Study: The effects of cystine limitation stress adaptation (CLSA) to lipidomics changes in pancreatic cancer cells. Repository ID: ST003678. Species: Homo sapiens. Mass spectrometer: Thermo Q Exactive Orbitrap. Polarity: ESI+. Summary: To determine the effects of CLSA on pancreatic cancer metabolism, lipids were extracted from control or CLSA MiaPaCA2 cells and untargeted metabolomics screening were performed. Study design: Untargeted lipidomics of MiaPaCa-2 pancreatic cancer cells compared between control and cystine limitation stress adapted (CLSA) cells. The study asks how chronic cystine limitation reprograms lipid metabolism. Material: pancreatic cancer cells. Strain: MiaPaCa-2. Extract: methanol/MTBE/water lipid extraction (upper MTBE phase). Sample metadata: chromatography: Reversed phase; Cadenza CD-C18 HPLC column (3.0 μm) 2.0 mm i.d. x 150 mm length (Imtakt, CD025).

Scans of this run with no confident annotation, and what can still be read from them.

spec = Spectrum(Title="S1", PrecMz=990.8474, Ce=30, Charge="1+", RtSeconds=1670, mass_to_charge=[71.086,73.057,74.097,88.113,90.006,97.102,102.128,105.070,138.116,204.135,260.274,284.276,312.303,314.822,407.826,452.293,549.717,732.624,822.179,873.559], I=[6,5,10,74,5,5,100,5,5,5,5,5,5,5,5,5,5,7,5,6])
Tentative composition C64H112NO6+. This spectrum alone may not be enough to confirm it. Estimated probability 0.66.
Fragment ions: 71.086 C5H11+; 97.102 C7H13+; 105.070 C8H9+

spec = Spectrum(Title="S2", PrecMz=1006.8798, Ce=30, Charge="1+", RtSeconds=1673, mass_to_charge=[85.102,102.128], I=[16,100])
Tentative composition C65H116NO6+. Estimated probability 0.79.
Fragment ions: 85.102 C6H13+

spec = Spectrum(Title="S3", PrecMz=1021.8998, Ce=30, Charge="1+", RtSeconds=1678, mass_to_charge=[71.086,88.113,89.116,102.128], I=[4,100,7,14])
Fragments with one fitting formula: 102.128 C6H16N+, 88.113 C5H14N+.
